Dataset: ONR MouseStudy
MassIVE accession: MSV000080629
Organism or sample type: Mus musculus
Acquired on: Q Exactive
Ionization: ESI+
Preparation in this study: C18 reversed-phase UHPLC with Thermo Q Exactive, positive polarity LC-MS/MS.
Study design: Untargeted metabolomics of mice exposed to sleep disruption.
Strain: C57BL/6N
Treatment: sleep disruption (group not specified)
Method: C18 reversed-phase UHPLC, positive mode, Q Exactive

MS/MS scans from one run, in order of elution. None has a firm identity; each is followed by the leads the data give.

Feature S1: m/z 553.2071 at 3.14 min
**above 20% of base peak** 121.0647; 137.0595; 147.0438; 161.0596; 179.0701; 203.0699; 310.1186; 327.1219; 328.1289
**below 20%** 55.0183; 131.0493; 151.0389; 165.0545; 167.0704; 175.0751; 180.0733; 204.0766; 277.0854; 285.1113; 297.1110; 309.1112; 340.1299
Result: Ion formula probably C30H33O10+.
Assigned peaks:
  55.0183: C3H3O+
  131.0493: C9H7O+
  147.0438: C9H7O2+
  151.0389: C8H7O3+
  161.0596: C10H9O2+
  165.0545: C9H9O3+
  167.0704: C9H11O3+
  175.0751: C11H11O2+
  179.0701: C10H11O3+
  203.0699: C12H11O3+
  277.0854: C18H13O3+
  285.1113: C17H17O4+
  297.1110: C18H17O4+
  309.1112: C19H17O4+
  310.1186: C19H18O4+•
  327.1219: C19H19O5+
  328.1289: C19H20O5+•
  340.1299: C20H20O5+•

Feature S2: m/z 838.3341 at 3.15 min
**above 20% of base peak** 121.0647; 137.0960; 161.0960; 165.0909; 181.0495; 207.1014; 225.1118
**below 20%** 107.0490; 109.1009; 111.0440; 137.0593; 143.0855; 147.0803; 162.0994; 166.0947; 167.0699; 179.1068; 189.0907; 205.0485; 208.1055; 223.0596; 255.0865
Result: Low-mass fragments fit 143.0855 C11H11+, 109.1009 C8H13+.

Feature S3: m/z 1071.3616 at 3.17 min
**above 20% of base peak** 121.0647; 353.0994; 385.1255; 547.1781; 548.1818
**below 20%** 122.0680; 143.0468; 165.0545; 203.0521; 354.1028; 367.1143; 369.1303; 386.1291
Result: Ion formula probably C50H64NaO24+. Another ion of the same compound would help confirm this.

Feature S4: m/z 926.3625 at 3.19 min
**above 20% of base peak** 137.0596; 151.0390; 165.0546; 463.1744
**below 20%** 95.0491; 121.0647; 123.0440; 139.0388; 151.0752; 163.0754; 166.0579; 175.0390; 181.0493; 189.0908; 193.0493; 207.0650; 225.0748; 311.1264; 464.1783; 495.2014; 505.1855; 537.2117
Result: C43H60NO21+; most likely C43H56O21 as [M+NH4]+. No structure assigned.
Assigned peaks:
  95.0491: C6H7O+
  123.0440: C7H7O2+
  139.0388: C7H7O3+
  151.0390: C8H7O3+
  151.0752: C9H11O2+
  163.0754: C10H11O2+
  165.0546: C9H9O3+
  175.0390: C10H7O3+
  181.0493: C9H9O4+
  189.0908: C12H13O2+
  193.0493: C10H9O4+
  207.0650: C11H11O4+
  225.0748: C11H13O5+
  311.1264: C19H19O4+
  463.1744: C27H27O7+
  495.2014: C28H31O8+
  505.1855: C29H29O8+
  537.2117: C30H33O9+
Possible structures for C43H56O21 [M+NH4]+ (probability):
  CC=C1C(OC2OC(CO)C(O)C(O)C2O)OC=C(C(=O)OC)C1CC(=O)OCC1OC(Oc2ccc(C3Oc4c(OC)cc(CCCO)cc4C3CO)cc2OC)C(O)C(O)C1O: 0.13
  CC=C1C(OC2OC(CO)C(O)C(O)C2O)OC=C(C(=O)OC)C1CC(=O)OCCCc1cc(OC)c2c(c1)C(CO)C(c1ccc(OC3OC(CO)C(O)C(O)C3O)c(OC)c1)O2: 0.05
  other: 0.82

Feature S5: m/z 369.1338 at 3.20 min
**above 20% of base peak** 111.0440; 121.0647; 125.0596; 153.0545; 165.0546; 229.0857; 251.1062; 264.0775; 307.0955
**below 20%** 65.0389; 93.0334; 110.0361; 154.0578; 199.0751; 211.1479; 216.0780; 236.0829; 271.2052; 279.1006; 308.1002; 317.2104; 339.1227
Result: Likely calcium adduct ion: CaC15H25N2O6+.

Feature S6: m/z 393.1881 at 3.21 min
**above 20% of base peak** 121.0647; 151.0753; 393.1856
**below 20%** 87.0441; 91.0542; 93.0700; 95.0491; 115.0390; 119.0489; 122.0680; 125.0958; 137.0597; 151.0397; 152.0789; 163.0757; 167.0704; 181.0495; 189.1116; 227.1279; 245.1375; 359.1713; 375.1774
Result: C19H30NaO7+; most likely C19H30O7 as [M+Na]+. No structure assigned. Another ion of the same compound would help confirm this.
Assigned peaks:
  87.0441: C4H7O2+
  91.0542: C7H7+
  93.0700: C7H9+
  95.0491: C6H7O+
  115.0390: C5H7O3+
  119.0489: C8H7O+
  125.0958: C8H13O+
  151.0397: C8H7O3+
  151.0753: C9H11O2+
  163.0757: C10H11O2+
  167.0704: C9H11O3+
  181.0495: C9H9O4+
  189.1116: C9H17O4+
  227.1279: C12H19O4+
  245.1375: C12H21O5+
  375.1774: C19H28NaO6+
  393.1856: C19H30NaO7+ (precursor)

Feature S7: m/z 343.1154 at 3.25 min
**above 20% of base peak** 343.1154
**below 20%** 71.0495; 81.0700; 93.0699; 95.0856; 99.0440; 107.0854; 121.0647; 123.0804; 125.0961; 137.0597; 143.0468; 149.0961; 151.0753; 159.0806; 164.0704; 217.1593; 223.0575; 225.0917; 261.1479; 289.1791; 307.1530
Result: Ion formula probably C17H20NaO6+.
Assigned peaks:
  71.0495: C4H7O+
  81.0700: C6H9+
  93.0699: C7H9+
  95.0856: C7H11+
  99.0440: C5H7O2+
  107.0854: C8H11+
  123.0804: C8H11O+
  125.0961: C8H13O+
  143.0468: C8H8NaO+
  149.0961: C10H13O+
  151.0753: C9H11O2+
  159.0806: C11H11O+
  223.0575: C9H12NaO5+
  225.0917: C15H13O2+
  343.1154: C17H20NaO6+ (precursor)

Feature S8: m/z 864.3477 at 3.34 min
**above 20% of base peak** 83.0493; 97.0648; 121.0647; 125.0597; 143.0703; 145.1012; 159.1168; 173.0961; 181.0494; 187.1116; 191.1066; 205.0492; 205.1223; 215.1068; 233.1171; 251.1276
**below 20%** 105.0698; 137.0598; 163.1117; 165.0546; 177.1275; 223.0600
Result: Low-mass fragments fit 159.1168 C12H15+, 145.1012 C11H13+, 105.0698 C8H9+.

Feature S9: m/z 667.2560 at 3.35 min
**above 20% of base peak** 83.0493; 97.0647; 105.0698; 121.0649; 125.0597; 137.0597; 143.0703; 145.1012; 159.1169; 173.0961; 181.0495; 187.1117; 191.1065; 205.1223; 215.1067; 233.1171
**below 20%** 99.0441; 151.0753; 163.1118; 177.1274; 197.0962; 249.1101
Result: Ion formula probably C32H43O15+.
Assigned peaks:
  83.0493: C5H7O+
  97.0647: C6H9O+
  99.0441: C5H7O2+
  105.0698: C8H9+
  125.0597: C7H9O2+
  143.0703: C7H11O3+
  145.1012: C11H13+
  151.0753: C9H11O2+
  159.1169: C12H15+
  163.1118: C11H15O+
  173.0961: C12H13O+
  177.1274: C12H17O+
  181.0495: C9H9O4+
  187.1117: C13H15O+
  191.1065: C12H15O2+
  197.0962: C14H13O+
  205.1223: C13H17O2+
  215.1067: C14H15O2+
  233.1171: C14H17O3+

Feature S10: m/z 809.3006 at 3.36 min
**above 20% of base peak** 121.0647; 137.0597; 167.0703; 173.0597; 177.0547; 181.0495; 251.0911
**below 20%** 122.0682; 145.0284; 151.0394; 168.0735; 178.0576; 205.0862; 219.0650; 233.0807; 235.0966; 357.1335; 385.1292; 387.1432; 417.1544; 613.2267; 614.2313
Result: C42H49O16+; most likely C42H48O16 as [M+H]+. No structure assigned.
Assigned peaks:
  145.0284: C9H5O2+
  151.0394: C8H7O3+
  167.0703: C9H11O3+
  173.0597: C11H9O2+
  177.0547: C10H9O3+
  181.0495: C9H9O4+
  205.0862: C12H13O3+
  219.0650: C12H11O4+
  233.0807: C13H13O4+
  235.0966: C13H15O4+
  251.0911: C13H15O5+
  357.1335: C20H21O6+
  385.1292: C21H21O7+
  387.1432: C21H23O7+
  417.1544: C22H25O8+
  613.2267: C32H37O12+

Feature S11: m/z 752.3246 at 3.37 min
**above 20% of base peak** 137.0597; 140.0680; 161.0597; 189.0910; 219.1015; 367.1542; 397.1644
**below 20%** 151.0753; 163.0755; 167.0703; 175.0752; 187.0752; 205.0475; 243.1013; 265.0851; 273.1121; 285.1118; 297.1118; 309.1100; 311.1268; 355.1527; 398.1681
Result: Formula candidates: C38H51NNaO13+, score 0.09.

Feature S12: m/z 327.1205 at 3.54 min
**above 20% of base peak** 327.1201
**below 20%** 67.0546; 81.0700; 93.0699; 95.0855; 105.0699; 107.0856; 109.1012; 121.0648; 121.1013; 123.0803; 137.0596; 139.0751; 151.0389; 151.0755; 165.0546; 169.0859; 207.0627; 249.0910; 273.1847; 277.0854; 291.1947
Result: Low-mass fragments fit 121.1013 C9H13+, 109.1012 C8H13+, 107.0856 C8H11+, 105.0699 C8H9+, 95.0855 C7H11+, 93.0699 C7H9+, 81.0700 C6H9+, 67.0546 C5H7+.

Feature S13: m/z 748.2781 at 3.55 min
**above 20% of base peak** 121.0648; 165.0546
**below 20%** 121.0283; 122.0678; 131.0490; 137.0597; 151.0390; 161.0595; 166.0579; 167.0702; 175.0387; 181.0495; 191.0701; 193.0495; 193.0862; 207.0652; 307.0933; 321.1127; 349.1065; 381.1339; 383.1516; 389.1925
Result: Ion formula probably C36H46NO16+.
Assigned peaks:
  121.0283: C7H5O2+
  131.0490: C9H7O+
  151.0390: C8H7O3+
  161.0595: C10H9O2+
  165.0546: C9H9O3+
  167.0702: C9H11O3+
  181.0495: C9H9O4+
  207.0652: C11H11O4+
  381.1339: C22H21O6+

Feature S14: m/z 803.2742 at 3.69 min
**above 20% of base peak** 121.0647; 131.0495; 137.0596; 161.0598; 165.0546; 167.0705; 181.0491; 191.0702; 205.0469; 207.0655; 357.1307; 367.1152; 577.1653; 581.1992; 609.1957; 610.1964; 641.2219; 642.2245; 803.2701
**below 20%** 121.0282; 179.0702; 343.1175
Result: Mass differences fit C6H10O5 to 641.2219.

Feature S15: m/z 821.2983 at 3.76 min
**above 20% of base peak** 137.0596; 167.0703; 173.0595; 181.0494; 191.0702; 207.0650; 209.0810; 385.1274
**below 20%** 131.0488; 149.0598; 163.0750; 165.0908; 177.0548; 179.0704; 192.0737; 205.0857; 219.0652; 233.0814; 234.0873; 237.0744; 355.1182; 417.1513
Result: Ion formula probably C43H49O16+.
Assigned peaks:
  131.0488: C9H7O+
  149.0598: C9H9O2+
  163.0750: C10H11O2+
  165.0908: C10H13O2+
  167.0703: C9H11O3+
  173.0595: C11H9O2+
  177.0548: C10H9O3+
  179.0704: C10H11O3+
  181.0494: C9H9O4+
  191.0702: C11H11O3+
  205.0857: C12H13O3+
  207.0650: C11H11O4+
  209.0810: C11H13O4+
  219.0652: C12H11O4+
  233.0814: C13H13O4+
  234.0873: C13H14O4+•
  237.0744: C12H13O5+
  355.1182: C20H19O6+
  385.1274: C21H21O7+

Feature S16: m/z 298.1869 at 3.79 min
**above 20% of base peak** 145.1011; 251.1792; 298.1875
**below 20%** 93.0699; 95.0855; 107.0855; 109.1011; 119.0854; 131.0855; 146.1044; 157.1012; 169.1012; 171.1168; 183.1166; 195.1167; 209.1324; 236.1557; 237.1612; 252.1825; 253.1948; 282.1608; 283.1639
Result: Low-mass fragments fit 95.0855 C7H11+, 93.0699 C7H9+.

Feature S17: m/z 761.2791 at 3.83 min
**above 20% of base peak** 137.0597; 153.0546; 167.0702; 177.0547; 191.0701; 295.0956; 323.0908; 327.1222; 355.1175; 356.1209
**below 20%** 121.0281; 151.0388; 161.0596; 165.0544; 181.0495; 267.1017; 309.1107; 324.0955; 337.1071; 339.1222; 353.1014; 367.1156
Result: Ion formula probably C41H45O14+.
Assigned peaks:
  121.0281: C7H5O2+
  151.0388: C8H7O3+
  153.0546: C8H9O3+
  161.0596: C10H9O2+
  165.0544: C9H9O3+
  167.0702: C9H11O3+
  177.0547: C10H9O3+
  181.0495: C9H9O4+
  191.0701: C11H11O3+
  267.1017: C17H15O3+
  295.0956: C18H15O4+
  309.1107: C19H17O4+
  323.0908: C19H15O5+
  327.1222: C19H19O5+
  337.1071: C20H17O5+
  339.1222: C20H19O5+
  353.1014: C20H17O6+
  355.1175: C20H19O6+
  367.1156: C21H19O6+

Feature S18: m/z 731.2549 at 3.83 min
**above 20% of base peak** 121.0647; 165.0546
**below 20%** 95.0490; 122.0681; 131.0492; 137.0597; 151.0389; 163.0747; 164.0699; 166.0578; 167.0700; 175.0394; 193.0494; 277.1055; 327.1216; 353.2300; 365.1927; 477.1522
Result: Ion formula probably C36H43O16+.
Assigned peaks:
  95.0490: C6H7O+
  131.0492: C9H7O+
  151.0389: C8H7O3+
  165.0546: C9H9O3+
  193.0494: C10H9O4+
  277.1055: C15H17O5+
  327.1216: C19H19O5+
  353.2300: C20H33O5+

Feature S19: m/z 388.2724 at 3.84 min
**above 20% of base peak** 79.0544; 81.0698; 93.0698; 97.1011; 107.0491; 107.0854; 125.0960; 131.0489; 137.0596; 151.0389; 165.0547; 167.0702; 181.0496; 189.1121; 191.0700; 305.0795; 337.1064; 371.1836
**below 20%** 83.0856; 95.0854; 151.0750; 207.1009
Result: Low-mass fragments fit 107.0854 C8H11+, 97.1011 C7H13+, 95.0854 C7H11+, 93.0698 C7H9+, 83.0856 C6H11+, 81.0698 C6H9+, 79.0544 C6H7+.

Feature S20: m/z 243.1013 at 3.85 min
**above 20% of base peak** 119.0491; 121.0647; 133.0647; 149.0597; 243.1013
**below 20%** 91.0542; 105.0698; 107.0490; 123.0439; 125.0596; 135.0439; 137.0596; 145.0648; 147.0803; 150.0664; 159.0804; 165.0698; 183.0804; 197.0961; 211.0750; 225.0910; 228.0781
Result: [M+H]+ of C15H14O3; probably Pinostilbene, COc1cc(O)cc(C=Cc2ccc(O)cc2)c1 or a near isomer.
Assigned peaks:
  91.0542: C7H7+
  105.0698: C8H9+
  107.0490: C7H7O+
  119.0491: C8H7O+
  123.0439: C7H7O2+
  125.0596: C7H9O2+
  133.0647: C9H9O+
  135.0439: C8H7O2+
  145.0648: C10H9O+
  147.0803: C10H11O+
  149.0597: C9H9O2+
  159.0804: C11H11O+
  165.0698: C13H9+
  183.0804: C13H11O+
  197.0961: C14H13O+
  211.0750: C14H11O2+
  225.0910: C15H13O2+
  228.0781: C14H12O3+•
  243.1013: C15H15O3+ (precursor)
Possible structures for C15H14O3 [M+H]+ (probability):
  Pinostilbene, COc1cc(O)cc(C=Cc2ccc(O)cc2)c1: 0.37
  3-[2-(2-hydroxyphenyl)ethenyl]-5-methoxyphenol, COc1cc(O)cc(C=Cc2ccccc2O)c1: 0.11
  Desoxyrhapontigenin, COc1ccc(C=Cc2cc(O)cc(O)c2)cc1: 0.05
  3-[(E)-2-(3-hydroxyphenyl)ethenyl]-5-methoxyphenol, COc1cc(O)cc(C=Cc2cccc(O)c2)c1: 0.03
  other: 0.44

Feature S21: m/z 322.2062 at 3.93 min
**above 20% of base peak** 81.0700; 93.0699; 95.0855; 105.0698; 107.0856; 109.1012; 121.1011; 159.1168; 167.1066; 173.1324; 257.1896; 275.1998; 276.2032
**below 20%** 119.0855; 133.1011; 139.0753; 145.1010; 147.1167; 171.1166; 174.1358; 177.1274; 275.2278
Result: Low-mass fragments fit 173.1324 C13H17+, 171.1166 C13H15+, 159.1168 C12H15+, 147.1167 C11H15+, 145.1010 C11H13+, 133.1011 C10H13+, 121.1011 C9H13+, 119.0855 C9H11+, 109.1012 C8H13+, 107.0856 C8H11+, 105.0698 C8H9+, 95.0855 C7H11+, 93.0699 C7H9+, 81.0700 C6H9+.

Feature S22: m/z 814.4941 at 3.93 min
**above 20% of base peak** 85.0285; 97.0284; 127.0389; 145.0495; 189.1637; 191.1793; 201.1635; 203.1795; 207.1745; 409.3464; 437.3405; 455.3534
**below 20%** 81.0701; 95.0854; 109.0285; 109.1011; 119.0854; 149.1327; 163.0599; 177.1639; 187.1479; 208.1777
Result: [M+NH4]+ of C42H68O14; a weak lead is Caryocaroside II-1, CC1(C)CCC2(C(=O)O)CCC3(C)C(=CCC4C5(C)CCC(OC6OC(CO)C(O)C(OC7OC(CO)C(O)C(O)C7O)C6O)C(C)(CO)C5CCC43C)C2C1 or something close to it. Likely class: Prenol lipids.
Assigned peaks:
  81.0701: C6H9+
  85.0285: C4H5O2+
  95.0854: C7H11+
  97.0284: C5H5O2+
  109.0285: C6H5O2+
  109.1011: C8H13+
  119.0854: C9H11+
  127.0389: C6H7O3+
  145.0495: C6H9O4+
  149.1327: C11H17+
  163.0599: C6H11O5+
  177.1639: C13H21+
  187.1479: C14H19+
  189.1637: C14H21+
  191.1793: C14H23+
  201.1635: C15H21+
  203.1795: C15H23+
  207.1745: C14H23O+
  409.3464: C29H45O+
  437.3405: C30H45O2+
  455.3534: C30H47O3+
